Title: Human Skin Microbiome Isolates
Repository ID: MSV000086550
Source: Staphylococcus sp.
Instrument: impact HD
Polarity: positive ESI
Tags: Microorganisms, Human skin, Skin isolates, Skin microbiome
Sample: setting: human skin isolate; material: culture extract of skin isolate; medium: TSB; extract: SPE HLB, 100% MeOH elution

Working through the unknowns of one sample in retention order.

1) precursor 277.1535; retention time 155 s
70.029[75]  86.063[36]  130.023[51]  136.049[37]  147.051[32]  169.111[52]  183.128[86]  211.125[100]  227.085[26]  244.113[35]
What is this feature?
Small ions: 70.029 C3H4NO+. No formula scored well. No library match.

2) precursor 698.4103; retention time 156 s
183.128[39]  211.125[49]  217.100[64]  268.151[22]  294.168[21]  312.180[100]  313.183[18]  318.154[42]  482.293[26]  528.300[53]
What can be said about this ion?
No formula scored well. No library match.

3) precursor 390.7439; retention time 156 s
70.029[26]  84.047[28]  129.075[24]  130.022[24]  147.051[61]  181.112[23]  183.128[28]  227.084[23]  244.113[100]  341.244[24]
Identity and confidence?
Small ions: 70.029 C3H4NO+. No formula scored well. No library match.

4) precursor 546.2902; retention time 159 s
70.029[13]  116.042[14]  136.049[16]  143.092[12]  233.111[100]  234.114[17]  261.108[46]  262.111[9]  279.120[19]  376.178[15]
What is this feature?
Small ions: 143.092 C5H11N4O+, 70.029 C3H4NO+. No formula scored well. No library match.

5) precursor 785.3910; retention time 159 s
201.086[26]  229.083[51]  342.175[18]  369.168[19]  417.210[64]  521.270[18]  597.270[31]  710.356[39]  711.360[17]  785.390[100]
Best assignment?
Losses from the precursor: C2H5NO2 to 710.356. No formula scored well. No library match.

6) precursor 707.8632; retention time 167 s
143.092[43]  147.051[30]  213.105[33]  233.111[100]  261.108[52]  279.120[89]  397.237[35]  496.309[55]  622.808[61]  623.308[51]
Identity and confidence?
Small ions: 143.092 C5H11N4O+. No formula scored well. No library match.

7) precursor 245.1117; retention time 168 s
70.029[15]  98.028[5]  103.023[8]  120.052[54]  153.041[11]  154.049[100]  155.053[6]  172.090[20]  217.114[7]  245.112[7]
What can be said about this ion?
Losses from the precursor: C3H9NO2 to 154.049. Small ions: 70.029 C3H4NO+. No formula scored well. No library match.

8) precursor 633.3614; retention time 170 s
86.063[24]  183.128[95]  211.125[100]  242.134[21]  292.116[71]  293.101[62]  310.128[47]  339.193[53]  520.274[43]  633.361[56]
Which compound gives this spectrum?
No formula scored well. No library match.

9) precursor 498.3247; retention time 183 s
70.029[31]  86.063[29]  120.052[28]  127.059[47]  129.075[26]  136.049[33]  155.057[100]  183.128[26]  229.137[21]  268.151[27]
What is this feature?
Small ions: 70.029 C3H4NO+. No formula scored well. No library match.

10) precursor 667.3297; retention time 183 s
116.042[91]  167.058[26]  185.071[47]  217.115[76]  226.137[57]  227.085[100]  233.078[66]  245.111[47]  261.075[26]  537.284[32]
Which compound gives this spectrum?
No formula scored well. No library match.

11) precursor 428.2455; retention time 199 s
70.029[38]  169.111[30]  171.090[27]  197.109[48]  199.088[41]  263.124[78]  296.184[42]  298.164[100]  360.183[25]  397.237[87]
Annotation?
Losses from the precursor: C5H8 to 360.183. Small ions: 70.029 C3H4NO+. No formula scored well. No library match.

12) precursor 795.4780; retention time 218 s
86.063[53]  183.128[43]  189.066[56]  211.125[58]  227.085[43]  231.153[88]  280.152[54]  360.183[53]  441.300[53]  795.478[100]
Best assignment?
No formula scored well. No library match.

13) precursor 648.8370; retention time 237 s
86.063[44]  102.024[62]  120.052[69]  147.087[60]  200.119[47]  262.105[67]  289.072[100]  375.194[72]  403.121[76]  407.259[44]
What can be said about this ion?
No formula scored well. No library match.

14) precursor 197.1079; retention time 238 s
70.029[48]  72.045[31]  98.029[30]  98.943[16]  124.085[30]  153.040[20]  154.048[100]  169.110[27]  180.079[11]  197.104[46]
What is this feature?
No formula scored well. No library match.

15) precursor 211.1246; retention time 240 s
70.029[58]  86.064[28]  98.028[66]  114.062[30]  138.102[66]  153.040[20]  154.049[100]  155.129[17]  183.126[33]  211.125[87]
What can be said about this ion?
No formula scored well. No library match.

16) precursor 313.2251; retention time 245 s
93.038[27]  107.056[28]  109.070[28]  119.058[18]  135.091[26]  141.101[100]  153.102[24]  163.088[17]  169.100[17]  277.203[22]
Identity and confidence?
Losses from the precursor: 2 H2O to 277.203. Small ions: 153.102 C8H13N2O+. No formula scored well. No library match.

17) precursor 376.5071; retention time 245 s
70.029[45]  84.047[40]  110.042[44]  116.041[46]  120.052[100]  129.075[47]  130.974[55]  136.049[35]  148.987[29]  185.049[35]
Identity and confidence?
Reads as inorganic or metal-containing ion. This scan alone may not settle the call. Estimated probability 0.78.

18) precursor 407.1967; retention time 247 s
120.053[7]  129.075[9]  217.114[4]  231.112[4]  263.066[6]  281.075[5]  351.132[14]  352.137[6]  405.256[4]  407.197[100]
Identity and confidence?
Losses from the precursor: C4H8 to 351.132. No formula scored well. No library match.

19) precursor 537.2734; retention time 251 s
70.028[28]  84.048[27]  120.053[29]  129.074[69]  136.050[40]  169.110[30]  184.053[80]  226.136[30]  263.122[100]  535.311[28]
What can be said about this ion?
Small ions: 136.050 C6H6N3O+, 70.028 C3H4NO+. No formula scored well. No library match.

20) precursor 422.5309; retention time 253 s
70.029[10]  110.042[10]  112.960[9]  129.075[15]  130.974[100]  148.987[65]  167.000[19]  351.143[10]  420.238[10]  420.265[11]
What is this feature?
Reads as inorganic or metal-containing ion. Estimated probability 0.80.

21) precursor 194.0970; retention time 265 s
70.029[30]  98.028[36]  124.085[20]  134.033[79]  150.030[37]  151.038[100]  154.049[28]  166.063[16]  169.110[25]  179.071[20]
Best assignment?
No formula scored well. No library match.

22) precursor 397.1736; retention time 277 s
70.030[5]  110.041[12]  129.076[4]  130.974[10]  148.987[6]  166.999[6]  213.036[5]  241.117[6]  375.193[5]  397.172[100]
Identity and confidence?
Ion formula probably C20H26N2NaO5+. This scan alone may not settle the call.

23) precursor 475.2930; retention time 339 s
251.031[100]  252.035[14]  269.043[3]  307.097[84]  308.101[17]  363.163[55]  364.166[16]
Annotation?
Ion formula probably C26H35N8O+. Another ion of the same compound would help confirm this. Some main peaks are unassigned, so the spectrum may be mixed.

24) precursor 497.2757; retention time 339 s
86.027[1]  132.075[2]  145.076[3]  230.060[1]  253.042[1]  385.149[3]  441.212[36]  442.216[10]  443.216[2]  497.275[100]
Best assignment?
Losses from the precursor: C4H8 to 441.212. Ion formula probably C26H34N8NaO+. This scan alone may not settle the call. Estimated probability 0.78.

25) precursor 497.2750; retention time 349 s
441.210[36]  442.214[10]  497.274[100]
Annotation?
Ion formula probably C27H37N4O5+. This scan alone may not settle the call.

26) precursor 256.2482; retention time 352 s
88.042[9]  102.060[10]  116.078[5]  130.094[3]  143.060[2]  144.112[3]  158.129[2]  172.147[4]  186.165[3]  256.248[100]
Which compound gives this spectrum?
No formula scored well. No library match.

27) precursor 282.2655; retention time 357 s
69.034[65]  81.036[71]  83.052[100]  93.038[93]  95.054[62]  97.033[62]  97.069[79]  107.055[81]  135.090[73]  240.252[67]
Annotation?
Small ions: 69.034 C4H5O+. No formula scored well. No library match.

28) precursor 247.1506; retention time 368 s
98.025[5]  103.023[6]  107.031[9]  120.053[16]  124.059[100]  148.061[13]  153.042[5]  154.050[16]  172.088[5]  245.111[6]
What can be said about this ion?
No formula scored well. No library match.

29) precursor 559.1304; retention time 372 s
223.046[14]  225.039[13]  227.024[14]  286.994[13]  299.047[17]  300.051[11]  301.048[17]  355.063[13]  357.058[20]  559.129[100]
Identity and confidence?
Ion formula probably C26H25ClN6NaO3S+. This scan alone may not settle the call. Estimated probability 0.69.
Chance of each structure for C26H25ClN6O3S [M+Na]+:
8% N#CCCN(C1CCCC1)S(=O)(=O)c1ccc(Nc2ncc3c(n2)-c2ccc(Cl)cc2NC(=O)C3)cc1
3% [C-]#[N+]CCN(C1CCCC1)S(=O)(=O)c1ccc(Nc2ncc3c(n2)-c2ccc(Cl)cc2NC(=O)C3)cc1
89% other

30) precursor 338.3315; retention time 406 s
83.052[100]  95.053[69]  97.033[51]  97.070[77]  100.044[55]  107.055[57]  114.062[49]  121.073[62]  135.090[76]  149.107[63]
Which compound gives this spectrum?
No formula scored well. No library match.

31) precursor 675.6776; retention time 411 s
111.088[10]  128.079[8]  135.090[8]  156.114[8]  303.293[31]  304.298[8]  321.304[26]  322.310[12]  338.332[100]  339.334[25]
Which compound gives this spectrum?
No formula scored well. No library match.

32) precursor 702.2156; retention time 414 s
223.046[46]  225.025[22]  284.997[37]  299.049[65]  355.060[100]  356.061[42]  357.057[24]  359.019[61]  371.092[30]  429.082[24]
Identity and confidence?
Formula candidates: C33H40N3O10S2+, score 0.09. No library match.

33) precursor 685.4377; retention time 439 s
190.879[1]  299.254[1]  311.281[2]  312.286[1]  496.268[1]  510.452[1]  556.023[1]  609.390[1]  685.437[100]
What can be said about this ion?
Ion formula probably C37H67O7P2+. This scan alone may not settle the call.

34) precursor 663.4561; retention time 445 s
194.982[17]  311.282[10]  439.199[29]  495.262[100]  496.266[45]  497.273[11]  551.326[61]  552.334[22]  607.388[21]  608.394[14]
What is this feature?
Composition C42H64O4P+; not identified further. This scan alone may not settle the call.
